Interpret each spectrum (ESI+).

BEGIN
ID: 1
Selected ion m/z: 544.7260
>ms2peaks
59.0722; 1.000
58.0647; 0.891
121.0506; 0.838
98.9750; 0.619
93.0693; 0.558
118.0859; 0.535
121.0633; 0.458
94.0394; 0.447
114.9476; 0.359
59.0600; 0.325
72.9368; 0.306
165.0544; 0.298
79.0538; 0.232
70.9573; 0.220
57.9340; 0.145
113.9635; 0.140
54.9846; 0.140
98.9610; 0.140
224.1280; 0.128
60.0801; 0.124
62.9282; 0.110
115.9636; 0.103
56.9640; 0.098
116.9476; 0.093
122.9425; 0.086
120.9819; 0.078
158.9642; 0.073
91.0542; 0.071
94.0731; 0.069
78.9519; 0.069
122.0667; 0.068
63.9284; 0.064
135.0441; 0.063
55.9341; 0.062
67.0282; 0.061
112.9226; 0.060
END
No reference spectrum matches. No confident formula. Small ions: 91.0542 C7H7+, 59.0600 C2H7N2+, 58.0647 C3H8N+. tR 1422 s.

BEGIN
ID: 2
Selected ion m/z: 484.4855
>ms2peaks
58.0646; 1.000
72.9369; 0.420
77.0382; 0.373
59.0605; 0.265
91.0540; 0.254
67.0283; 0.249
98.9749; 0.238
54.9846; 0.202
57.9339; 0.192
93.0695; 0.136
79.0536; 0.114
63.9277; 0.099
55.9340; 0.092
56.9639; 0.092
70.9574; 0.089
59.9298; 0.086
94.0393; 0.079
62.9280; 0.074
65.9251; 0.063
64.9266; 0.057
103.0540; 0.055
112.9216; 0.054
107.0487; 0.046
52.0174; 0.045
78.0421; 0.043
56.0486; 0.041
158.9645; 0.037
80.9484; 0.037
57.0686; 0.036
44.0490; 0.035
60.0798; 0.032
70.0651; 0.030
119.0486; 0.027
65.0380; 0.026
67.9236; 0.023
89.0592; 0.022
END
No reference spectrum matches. No confident formula. Small ions: 103.0540 C8H7+, 91.0540 C7H7+, 77.0382 C6H5+, 59.0605 C2H7N2+. Possible markers: 91.0540 (benzyl or tropylium). tR 1423 s.

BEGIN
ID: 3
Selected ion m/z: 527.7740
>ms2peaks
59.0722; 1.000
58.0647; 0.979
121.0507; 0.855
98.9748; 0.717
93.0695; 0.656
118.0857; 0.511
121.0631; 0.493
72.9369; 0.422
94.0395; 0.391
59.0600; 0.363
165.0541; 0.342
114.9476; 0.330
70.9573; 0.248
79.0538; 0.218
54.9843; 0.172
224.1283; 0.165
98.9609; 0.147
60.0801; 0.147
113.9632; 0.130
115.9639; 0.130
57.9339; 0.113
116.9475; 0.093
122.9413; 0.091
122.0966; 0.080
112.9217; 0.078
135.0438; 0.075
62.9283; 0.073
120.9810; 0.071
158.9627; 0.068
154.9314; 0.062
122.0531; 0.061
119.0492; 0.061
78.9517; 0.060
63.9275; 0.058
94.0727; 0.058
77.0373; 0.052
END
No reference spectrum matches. No confident formula. Small ions: 122.0966 C8H12N+, 93.0695 C7H9+, 59.0600 C2H7N2+. tR 1425 s.

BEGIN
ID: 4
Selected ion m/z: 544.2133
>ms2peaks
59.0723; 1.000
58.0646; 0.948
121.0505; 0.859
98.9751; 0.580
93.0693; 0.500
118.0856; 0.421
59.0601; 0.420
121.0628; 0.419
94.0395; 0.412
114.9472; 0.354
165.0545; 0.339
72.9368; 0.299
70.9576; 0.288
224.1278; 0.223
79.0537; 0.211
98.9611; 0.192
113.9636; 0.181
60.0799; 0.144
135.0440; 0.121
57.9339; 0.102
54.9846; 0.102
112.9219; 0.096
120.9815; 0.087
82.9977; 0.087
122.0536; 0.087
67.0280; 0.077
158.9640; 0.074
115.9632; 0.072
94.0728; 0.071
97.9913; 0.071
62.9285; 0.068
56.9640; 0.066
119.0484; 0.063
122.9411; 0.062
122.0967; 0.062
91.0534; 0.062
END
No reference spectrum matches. No confident formula. Small ions: 122.0967 C8H12N+, 59.0601 C2H7N2+. tR 1426 s.

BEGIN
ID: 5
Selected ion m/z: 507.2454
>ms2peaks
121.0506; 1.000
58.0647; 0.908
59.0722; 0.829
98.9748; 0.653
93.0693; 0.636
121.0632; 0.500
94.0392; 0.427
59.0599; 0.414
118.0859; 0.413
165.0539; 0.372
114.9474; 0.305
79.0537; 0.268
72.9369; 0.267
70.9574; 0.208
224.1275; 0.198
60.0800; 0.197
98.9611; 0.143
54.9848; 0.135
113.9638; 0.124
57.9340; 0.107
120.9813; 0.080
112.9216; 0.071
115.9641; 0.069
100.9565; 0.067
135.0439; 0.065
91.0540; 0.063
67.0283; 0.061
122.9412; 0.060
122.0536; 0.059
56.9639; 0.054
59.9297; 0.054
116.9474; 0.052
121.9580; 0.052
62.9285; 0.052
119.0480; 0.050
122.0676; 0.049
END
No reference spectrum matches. No confident formula. Small ions: 91.0540 C7H7+, 59.0599 C2H7N2+, 58.0647 C3H8N+. tR 1427 s.

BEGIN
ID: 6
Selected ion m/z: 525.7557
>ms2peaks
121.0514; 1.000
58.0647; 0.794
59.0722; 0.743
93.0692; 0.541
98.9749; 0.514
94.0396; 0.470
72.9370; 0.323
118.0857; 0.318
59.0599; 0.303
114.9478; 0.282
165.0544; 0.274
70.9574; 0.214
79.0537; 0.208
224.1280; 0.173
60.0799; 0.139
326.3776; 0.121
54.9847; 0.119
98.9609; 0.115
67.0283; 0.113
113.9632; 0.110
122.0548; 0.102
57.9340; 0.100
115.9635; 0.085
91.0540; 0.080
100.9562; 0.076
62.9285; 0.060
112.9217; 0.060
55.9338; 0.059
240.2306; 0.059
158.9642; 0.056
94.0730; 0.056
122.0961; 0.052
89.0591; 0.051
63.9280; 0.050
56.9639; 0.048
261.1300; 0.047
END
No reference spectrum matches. No confident formula. Small ions: 122.0961 C8H12N+, 94.0396 C4H4N3+, 91.0540 C7H7+. tR 1428 s.

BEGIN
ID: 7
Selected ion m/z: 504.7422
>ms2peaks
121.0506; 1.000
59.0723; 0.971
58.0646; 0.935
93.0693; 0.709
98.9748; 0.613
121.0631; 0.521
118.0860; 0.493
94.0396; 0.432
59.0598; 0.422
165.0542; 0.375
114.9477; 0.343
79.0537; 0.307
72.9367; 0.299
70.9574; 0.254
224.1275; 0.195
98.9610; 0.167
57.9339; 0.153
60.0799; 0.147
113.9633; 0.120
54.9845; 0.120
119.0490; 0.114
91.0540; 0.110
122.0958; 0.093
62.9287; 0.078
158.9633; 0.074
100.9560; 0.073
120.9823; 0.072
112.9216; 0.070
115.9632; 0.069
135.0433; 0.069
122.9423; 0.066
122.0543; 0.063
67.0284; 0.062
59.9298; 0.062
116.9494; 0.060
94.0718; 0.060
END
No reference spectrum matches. No confident formula. Small ions: 118.0860 C5H12NO2+, 94.0396 C4H4N3+, 91.0540 C7H7+. tR 1430 s.

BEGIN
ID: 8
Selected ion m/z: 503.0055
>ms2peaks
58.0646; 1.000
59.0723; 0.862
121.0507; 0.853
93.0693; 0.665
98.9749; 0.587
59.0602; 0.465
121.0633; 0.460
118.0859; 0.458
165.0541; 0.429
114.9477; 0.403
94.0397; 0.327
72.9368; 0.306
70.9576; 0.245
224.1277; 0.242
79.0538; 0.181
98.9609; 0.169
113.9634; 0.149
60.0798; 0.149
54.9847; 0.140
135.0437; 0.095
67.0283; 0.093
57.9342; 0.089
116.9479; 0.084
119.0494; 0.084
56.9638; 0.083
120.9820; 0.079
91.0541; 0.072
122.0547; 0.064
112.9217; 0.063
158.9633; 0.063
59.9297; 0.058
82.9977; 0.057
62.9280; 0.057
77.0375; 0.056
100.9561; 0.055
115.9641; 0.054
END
Likely inorganic or metal-containing ion. This scan alone may not settle the call. tR 1431 s.

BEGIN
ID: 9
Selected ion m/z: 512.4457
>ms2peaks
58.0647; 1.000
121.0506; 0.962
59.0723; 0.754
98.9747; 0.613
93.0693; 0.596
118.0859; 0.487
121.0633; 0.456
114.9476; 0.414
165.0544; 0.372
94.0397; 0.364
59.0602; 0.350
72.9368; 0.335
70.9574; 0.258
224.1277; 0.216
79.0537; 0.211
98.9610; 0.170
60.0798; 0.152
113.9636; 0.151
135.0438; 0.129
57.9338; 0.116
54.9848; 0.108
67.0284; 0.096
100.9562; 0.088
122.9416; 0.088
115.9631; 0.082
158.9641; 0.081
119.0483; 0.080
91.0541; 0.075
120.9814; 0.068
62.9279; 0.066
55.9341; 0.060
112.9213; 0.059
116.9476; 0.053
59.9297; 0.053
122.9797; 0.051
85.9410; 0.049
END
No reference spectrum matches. No confident formula. Small ions: 94.0397 C4H4N3+, 91.0541 C7H7+, 59.0602 C2H7N2+, 58.0647 C3H8N+. tR 1433 s.

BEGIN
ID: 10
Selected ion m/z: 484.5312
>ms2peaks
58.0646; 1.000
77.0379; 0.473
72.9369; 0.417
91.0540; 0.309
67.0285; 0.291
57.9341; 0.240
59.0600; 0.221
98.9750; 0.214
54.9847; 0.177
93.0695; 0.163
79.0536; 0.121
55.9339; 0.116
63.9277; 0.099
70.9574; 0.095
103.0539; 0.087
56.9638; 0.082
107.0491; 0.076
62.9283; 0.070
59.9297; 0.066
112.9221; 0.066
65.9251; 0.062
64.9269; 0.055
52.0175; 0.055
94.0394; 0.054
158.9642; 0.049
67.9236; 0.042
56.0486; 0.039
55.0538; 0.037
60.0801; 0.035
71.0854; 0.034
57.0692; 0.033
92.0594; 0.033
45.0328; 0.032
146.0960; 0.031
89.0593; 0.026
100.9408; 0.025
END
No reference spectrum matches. No confident formula. Small ions: 107.0491 C7H7O+, 103.0539 C8H7+, 93.0695 C7H9+, 91.0540 C7H7+, 59.0600 C2H7N2+. Possible markers: 91.0540 (benzyl or tropylium). tR 1434 s.

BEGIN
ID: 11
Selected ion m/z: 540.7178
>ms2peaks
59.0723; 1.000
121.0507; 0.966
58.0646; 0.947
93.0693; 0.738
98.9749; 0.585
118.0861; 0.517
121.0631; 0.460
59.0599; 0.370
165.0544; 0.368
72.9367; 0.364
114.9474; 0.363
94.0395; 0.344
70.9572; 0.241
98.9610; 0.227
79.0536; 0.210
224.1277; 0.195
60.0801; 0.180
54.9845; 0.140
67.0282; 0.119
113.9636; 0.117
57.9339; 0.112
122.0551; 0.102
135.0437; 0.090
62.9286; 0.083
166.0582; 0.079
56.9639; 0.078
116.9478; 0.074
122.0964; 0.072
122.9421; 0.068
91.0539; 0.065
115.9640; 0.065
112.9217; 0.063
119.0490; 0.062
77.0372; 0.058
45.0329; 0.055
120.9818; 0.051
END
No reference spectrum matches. No confident formula. Small ions: 122.0964 C8H12N+, 119.0490 C8H7O+, 118.0861 C5H12NO2+, 91.0539 C7H7+. tR 1437 s.

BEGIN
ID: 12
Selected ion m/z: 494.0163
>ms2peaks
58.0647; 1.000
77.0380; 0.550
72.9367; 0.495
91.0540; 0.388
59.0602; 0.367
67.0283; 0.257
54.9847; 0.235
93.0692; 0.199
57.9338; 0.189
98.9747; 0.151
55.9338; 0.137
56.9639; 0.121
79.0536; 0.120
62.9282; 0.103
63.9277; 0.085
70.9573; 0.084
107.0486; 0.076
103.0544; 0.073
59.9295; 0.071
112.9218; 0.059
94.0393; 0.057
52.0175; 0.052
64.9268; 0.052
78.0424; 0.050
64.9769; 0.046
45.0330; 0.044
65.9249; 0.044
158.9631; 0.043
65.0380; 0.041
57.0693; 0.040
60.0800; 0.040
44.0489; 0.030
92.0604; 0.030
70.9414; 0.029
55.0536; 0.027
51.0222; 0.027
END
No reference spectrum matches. No confident formula. Small ions: 103.0544 C8H7+, 91.0540 C7H7+, 59.0602 C2H7N2+, 58.0647 C3H8N+. Possible markers: 91.0540 (benzyl or tropylium). tR 1439 s.

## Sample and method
Source given for the study: Water
Run details: method: pre-defined method, reversed-phase LC-HRMS; material: river water passive sampler extract
Tags: Network
Repository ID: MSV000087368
